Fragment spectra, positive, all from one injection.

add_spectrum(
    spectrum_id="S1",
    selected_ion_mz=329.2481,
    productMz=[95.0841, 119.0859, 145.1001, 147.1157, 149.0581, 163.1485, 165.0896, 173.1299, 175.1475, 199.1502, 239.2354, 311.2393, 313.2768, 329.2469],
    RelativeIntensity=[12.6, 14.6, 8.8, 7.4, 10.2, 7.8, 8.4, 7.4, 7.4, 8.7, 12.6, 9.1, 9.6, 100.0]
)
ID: The ion is C22H33O2+. Retention time: 420 s.

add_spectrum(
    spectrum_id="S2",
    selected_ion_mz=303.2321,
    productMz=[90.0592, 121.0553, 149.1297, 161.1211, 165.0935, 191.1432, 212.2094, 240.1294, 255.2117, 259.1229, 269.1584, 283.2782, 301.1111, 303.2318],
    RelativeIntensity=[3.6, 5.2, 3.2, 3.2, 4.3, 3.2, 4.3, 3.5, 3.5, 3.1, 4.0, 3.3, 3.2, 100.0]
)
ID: Best ion formula, uncertain: C20H31O2+. This scan alone may not settle the call. Retention time: 435 s.

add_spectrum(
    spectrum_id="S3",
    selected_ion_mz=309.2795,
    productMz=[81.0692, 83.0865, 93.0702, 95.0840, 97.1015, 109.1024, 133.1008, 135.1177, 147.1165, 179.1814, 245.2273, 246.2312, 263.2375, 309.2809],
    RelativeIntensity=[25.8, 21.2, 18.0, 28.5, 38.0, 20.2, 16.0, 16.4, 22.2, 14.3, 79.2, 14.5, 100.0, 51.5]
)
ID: A weak lead: FA 18:2 ethyl ester, C20H36O2, [M+H]+. Retention time: 428 s.
Annotated peaks: 309.2809 C20H37O2+ precursor; 263.2375 C18H31O+ (C2H6O lost); 245.2273 C18H29+ (C2H8O2 lost); 147.1165 C11H15+; 135.1177 C10H15+; 133.1008 C10H13+; 97.1015 C7H13+; 93.0702 C7H9+; 83.0865 C6H11+; 81.0692 C6H9+

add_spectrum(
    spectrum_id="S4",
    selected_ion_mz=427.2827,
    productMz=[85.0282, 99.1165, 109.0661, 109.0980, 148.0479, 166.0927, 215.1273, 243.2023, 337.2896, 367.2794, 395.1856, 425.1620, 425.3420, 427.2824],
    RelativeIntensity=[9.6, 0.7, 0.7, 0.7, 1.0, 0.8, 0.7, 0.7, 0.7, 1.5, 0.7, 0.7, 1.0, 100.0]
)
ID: Best ion formula, uncertain: C25H40NaO4+. This scan alone may not settle the call. Retention time: 409 s.
Annotated peaks: 427.2824 C25H40NaO4+ precursor; 215.1273 C11H19O4+; 99.1165 C7H15+; 85.0282 C4H5O2+

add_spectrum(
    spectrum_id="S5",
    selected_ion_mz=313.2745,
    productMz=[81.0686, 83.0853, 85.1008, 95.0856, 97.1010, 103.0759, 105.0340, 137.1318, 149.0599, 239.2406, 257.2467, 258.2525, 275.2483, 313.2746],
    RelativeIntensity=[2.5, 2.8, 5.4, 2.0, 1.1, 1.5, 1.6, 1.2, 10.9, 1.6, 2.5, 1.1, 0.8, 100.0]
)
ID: The ion is C19H37O3+. Retention time: 421 s.

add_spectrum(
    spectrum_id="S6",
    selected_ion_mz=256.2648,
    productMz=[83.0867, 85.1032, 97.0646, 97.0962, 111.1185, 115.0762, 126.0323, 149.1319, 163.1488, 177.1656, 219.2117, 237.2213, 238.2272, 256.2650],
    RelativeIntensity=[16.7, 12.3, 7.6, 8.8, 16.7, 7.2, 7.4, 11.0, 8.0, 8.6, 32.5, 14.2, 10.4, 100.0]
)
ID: The ion is C16H34NO+. This scan alone may not settle the call. Retention time: 417 s.

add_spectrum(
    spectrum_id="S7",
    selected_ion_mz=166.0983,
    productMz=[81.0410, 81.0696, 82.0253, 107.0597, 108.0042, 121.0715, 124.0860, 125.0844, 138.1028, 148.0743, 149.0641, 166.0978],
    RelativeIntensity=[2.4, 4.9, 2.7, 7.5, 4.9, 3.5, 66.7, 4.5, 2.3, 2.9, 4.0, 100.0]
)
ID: Best ion formula, uncertain: C8H12N3O+. This scan alone may not settle the call. Retention time: 437 s.

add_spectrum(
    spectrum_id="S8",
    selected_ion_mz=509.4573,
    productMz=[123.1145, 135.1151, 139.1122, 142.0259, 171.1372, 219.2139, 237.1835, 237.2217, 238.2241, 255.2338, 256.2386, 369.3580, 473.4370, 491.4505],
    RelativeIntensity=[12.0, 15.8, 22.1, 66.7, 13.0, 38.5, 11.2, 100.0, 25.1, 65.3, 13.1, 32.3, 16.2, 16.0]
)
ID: The ion is C32H61O4+. Retention time: 419 s.

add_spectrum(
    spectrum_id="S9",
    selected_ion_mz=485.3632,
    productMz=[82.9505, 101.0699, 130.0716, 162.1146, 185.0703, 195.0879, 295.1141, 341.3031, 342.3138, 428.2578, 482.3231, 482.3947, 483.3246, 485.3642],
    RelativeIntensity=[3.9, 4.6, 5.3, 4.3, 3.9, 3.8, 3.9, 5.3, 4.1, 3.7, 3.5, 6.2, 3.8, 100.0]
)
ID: Best ion formula, uncertain: C31H49O4+. Retention time: 439 s.

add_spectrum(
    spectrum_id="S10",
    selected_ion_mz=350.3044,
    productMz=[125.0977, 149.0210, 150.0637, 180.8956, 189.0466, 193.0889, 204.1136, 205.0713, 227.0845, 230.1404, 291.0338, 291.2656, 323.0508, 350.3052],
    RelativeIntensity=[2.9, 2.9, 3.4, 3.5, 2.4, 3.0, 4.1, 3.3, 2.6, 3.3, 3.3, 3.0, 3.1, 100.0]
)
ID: Best ion formula, uncertain: C22H40NO2+. This scan alone may not settle the call. Retention time: 438 s.

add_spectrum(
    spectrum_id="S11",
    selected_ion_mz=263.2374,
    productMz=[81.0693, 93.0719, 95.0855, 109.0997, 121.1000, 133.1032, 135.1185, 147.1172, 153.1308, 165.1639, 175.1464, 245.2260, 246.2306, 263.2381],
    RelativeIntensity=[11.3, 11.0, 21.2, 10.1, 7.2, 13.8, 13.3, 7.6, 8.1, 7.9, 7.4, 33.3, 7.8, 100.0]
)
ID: The ion is C18H31O+. Retention time: 429 s.

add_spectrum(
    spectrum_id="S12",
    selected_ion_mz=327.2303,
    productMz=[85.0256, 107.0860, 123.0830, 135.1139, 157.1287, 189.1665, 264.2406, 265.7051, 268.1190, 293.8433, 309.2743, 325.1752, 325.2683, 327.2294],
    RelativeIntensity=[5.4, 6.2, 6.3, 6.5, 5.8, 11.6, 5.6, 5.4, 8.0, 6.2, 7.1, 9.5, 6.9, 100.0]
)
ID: Best ion formula, uncertain: C20H32NaO2+. Retention time: 427 s.

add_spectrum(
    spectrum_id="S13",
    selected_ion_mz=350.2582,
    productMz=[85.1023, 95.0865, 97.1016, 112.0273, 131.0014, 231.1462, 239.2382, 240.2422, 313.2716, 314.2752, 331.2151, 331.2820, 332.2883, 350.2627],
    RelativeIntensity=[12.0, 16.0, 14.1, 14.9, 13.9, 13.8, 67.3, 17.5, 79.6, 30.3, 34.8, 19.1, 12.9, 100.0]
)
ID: Fragments with one fitting formula: 97.1016 C7H13+, 95.0865 C7H11+. Formula: undetermined. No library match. Retention time: 423 s.

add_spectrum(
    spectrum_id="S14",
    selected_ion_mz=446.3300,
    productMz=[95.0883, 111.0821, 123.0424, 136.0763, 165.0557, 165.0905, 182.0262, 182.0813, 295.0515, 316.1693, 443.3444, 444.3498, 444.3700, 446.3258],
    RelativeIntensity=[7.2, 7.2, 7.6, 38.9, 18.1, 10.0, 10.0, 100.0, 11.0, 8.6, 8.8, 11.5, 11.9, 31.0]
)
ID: The ion is C27H44NO4+. Likely class: Carboxylic acids and derivatives. This scan alone may not settle the call. Retention time: 412 s.
Annotated peaks: 446.3258 C27H44NO4+ precursor; 182.0813 C9H12NO3+; 165.0905 C10H13O2+; 165.0557 C9H9O3+; 136.0763 C8H10NO+

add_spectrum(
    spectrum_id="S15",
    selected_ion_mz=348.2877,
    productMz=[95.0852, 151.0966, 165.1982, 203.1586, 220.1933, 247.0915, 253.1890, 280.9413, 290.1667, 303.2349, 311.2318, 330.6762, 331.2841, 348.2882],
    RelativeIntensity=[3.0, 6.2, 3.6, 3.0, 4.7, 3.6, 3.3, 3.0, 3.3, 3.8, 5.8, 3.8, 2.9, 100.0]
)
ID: Best ion formula, uncertain: C22H38NO2+. This scan alone may not settle the call. Retention time: 407 s.

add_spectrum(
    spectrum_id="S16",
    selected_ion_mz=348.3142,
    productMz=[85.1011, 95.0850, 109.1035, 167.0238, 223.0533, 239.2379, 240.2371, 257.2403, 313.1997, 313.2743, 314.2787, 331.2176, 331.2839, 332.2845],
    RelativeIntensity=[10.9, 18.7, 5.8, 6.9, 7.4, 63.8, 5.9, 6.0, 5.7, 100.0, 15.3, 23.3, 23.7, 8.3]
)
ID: Fragments with one fitting formula: 95.0850 C7H11+, 85.1011 C6H13+. Formula: undetermined. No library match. Retention time: 423 s.

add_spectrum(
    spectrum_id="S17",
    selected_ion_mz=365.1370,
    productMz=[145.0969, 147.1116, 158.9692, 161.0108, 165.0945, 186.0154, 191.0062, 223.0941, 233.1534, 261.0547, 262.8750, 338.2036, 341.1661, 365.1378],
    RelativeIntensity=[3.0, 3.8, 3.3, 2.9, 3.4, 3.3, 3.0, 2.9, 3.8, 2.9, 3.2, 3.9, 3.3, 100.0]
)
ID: Best ion formula, uncertain: C20H22NaO5+. This ion alone may not settle the call. Retention time: 436 s.

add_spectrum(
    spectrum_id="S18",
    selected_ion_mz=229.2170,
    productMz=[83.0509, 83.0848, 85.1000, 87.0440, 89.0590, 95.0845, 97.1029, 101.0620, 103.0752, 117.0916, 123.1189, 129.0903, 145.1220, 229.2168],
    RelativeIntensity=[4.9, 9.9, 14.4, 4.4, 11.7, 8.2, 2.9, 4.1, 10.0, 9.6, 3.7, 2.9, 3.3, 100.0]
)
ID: The ion is C14H29O2+. This scan alone may not settle the call. Retention time: 409 s.

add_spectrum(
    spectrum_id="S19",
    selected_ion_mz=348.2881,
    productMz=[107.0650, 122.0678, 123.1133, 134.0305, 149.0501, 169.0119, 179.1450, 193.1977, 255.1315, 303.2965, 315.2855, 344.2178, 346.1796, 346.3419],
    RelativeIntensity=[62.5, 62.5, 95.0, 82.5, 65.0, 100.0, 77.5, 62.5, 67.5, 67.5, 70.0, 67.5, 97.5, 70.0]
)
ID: Best ion formula, uncertain: C22H38NO2+. This scan alone may not settle the call. Some main peaks are unassigned, so the spectrum may be mixed. Retention time: 432 s.

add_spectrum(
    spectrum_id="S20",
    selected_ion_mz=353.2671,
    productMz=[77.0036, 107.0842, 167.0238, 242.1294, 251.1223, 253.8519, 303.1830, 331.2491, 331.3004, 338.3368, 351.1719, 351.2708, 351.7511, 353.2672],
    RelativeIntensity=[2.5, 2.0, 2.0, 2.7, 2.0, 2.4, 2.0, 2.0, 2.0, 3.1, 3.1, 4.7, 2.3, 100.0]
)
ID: Best ion formula, uncertain: C21H37O4+. This scan alone may not settle the call. Retention time: 415 s.

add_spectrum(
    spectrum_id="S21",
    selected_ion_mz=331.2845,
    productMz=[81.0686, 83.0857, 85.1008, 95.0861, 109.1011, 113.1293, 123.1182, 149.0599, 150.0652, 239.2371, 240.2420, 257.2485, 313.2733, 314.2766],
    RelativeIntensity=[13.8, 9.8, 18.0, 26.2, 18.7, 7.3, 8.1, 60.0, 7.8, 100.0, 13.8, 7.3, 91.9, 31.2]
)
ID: A weak lead: MG 16:0, C19H38O4, [M+H]+. Retention time: 417 s.
Annotated peaks: 313.2733 C19H37O3+ (H2O lost); 257.2485 C16H33O2+ (C3H6O2 lost); 239.2371 C16H31O+ (C3H8O3 lost); 109.1011 C8H13+; 95.0861 C7H11+; 85.1008 C6H13+; 83.0857 C6H11+

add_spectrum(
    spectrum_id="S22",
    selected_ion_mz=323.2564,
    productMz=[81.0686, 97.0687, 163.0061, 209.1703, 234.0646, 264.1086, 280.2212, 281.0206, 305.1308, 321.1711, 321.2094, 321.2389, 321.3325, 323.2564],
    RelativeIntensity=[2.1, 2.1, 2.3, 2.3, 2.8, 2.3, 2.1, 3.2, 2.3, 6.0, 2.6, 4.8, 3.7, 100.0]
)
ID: Best ion formula, uncertain: C20H35O3+. This scan alone may not settle the call. Retention time: 411 s.

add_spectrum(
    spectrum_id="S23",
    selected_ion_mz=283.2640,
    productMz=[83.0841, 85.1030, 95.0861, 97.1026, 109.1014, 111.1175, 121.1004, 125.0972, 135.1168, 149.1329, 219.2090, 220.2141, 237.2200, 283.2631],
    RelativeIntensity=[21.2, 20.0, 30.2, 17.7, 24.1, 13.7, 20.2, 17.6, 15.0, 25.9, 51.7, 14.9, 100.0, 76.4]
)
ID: The ion is C18H35O2+. This scan alone may not settle the call. Retention time: 411 s.

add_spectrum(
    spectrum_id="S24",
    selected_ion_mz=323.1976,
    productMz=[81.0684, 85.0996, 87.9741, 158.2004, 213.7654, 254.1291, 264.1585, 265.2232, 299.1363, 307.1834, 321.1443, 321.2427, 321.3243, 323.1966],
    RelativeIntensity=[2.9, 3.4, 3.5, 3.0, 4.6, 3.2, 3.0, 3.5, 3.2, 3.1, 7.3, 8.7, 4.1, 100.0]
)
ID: Best ion formula, uncertain: C20H28NaO2+. This ion alone may not settle the call. Retention time: 410 s.

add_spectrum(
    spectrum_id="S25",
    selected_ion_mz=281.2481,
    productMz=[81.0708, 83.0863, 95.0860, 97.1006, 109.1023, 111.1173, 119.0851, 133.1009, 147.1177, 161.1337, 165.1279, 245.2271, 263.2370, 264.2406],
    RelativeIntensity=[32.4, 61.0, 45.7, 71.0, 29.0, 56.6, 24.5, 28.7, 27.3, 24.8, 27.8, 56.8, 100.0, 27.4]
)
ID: Ion C18H33O2+, likely [M+H]+ of C18H32O2; structure open. Likely class: Fatty Acyls. Retention time: 429 s.
Annotated peaks: 263.2370 C18H31O+ (H2O lost); 245.2271 C18H29+ (2 H2O lost); 165.1279 C11H17O+; 147.1177 C11H15+; 133.1009 C10H13+; 119.0851 C9H11+; 111.1173 C8H15+; 109.1023 C8H13+; 97.1006 C7H13+; 95.0860 C7H11+; 83.0863 C6H11+; 81.0708 C6H9+

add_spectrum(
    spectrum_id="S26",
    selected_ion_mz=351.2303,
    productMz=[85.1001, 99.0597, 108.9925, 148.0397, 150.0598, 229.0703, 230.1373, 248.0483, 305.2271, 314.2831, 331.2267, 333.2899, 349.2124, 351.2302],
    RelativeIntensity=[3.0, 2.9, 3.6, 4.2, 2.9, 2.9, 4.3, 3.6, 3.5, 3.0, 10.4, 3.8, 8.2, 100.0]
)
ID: The ion is C19H36KO3+. This ion alone may not settle the call. Retention time: 420 s.

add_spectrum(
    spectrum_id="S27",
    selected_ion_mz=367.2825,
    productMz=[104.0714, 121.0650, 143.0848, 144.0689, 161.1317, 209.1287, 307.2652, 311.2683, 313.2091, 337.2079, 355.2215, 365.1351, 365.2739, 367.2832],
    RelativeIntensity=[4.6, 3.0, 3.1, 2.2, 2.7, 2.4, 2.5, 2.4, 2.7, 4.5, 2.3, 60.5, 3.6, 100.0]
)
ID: The ion is C20H40NaO4+. This ion alone may not settle the call. Retention time: 434 s.

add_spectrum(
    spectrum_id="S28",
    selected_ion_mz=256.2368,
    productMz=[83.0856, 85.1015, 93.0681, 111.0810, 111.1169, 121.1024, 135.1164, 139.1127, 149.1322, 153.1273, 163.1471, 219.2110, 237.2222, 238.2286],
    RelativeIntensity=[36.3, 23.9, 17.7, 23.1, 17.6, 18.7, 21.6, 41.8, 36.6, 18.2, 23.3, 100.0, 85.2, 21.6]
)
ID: The ion is C16H31O2+. The selected precursor is its M+1 isotope peak. Retention time: 418 s.

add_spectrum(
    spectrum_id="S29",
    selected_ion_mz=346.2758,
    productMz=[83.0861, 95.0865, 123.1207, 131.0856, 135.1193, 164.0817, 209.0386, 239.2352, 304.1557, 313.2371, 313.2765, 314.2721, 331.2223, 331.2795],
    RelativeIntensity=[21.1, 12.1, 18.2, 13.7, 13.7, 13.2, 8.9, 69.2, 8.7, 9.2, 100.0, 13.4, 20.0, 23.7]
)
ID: Fragments with one fitting formula: 131.0856 C10H11+, 95.0865 C7H11+, 83.0861 C6H11+. Formula: undetermined. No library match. Retention time: 421 s.

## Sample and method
Species: Homo sapiens
Acquired on: impact
Extract: ethanol-water (9:1)
Material: feces
Method: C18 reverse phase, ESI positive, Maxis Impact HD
Time: day 6
Clinical group: healthy
Title: Malawi Legume Study
Accession: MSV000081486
